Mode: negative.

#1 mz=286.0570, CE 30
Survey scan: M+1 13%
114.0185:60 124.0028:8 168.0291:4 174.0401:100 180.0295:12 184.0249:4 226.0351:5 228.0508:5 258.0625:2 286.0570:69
Candidate ion formulas, none certain: C11H12NO8- 0.85. The first would be C11H13NO8 as [M-H]-. Under C11H12NO8-: fragment formulas: 228.0508 C9H10NO6-, 226.0351 C9H8NO6-, 184.0249 C7H6NO5-, 180.0295 C8H6NO4-, 174.0401 C6H8NO5-, 168.0291 C7H6NO4-, 114.0185 C4H4NO3-. Retention 5.9 min.

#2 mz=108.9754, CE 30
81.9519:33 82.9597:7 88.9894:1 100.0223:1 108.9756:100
Reads as inorganic or metal-containing ion. Retention 3.8 min.

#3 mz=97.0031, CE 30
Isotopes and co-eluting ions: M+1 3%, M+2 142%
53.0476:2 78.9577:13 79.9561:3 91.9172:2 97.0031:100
Reads as inorganic or metal-containing ion. Retention 5.5 min.

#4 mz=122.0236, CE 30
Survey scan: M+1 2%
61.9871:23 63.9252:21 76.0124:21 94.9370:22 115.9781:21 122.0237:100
Reads as inorganic or metal-containing ion. Retention 3.9 min.

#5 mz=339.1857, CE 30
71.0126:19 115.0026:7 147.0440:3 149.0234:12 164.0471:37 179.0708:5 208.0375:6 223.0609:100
Fragments with one fitting formula: 115.0026 C4H3O4-, 71.0126 C3H3O2-. Candidate ion formulas, none certain: C15H31O6S- 0.37. Retention 6.0 min.

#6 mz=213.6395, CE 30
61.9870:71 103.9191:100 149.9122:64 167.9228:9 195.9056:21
Reads as inorganic or metal-containing ion. Retention 3.4 min.

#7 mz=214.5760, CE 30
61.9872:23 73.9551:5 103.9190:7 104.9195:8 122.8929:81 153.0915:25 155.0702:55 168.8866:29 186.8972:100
Reads as inorganic or metal-containing ion. Retention 2.9 min.

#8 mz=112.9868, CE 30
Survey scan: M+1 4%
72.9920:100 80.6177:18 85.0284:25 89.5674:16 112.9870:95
Ion formula probably C4HO4-. May be an in-source fragment. Retention 4.4 min.

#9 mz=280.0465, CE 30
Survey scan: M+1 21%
100.0028:3 122.0237:100[C6H4NO2- loss of C6H6O5] 179.0714:2
C12H10NO7-; most likely C12H11NO7 as [M-H]-. No structure assigned. Class: Pyridines and derivatives. Retention 3.8 min.
Structure candidates for C12H11NO7 [M-H]-, most likely first: O=C1OC(C(O)COC(=O)c2cccnc2)C(O)=C1O 46%; O=C1OC(C(O)CO)C(OC(=O)c2cccnc2)=C1O 24%; something else 30%

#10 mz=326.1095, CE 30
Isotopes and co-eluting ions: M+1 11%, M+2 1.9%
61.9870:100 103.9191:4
Candidate ion formulas, none certain: C11H20NO10- 0.62. Retention 2.0 min.

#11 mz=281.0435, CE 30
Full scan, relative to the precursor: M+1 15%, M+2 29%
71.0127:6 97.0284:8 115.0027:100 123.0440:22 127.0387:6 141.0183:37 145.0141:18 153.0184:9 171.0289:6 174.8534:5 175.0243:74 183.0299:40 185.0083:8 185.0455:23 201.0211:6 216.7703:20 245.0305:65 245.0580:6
Fragments with one fitting formula: 115.0027 C4H3O4-, 71.0127 C3H3O2-. Retention 1.4 min.

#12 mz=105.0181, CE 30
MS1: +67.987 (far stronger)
59.0126:21[C2H3O2- loss of CH2O2] 72.9918:41[C2HO3- loss of CH4O] 75.0075:41[C2H3O3- loss of CH2O] 105.0181:100[precursor]
Ion formula probably C3H5O4-. Retention 4.9 min.

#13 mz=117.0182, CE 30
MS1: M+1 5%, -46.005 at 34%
59.0125:100[C2H3O2- loss of C2H2O2] 71.0126:20[C3H3O2- loss of CH2O2] 78.5257:3
Composition C4H5O4-; not identified further. Retention 6.7 min.

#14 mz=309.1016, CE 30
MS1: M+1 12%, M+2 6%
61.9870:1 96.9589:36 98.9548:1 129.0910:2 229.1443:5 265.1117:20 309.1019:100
Losses from the precursor: SO3 to 229.1443. Candidate ion formulas, none certain: C12H23O5P2- 0.30. Retention 3.5 min.

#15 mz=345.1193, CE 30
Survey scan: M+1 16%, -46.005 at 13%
59.0125:93[C2H3O2-] 66.0211:8 71.0124:68[C3H3O2-] 89.0230:92[C3H5O3-] 101.0234:56[C4H5O3-] 113.0236:31[C5H5O3-] 119.0339:46[C4H7O4-] 119.0490:40[C8H7O-] 218.1655:28 299.1147:100
Composition C15H21O9-; not identified further. Class: Organooxygen compounds. Retention 4.4 min.

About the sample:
Organism or sample type: Arabidopsis thaliana
Instrument: Thermo Q Exactive HF hybrid Orbitrap
Preparation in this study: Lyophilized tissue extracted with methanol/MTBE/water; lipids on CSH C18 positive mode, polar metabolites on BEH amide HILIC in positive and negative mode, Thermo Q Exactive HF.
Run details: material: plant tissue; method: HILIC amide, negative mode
Project: Arabidopsis Nit1 knockout metabolomics
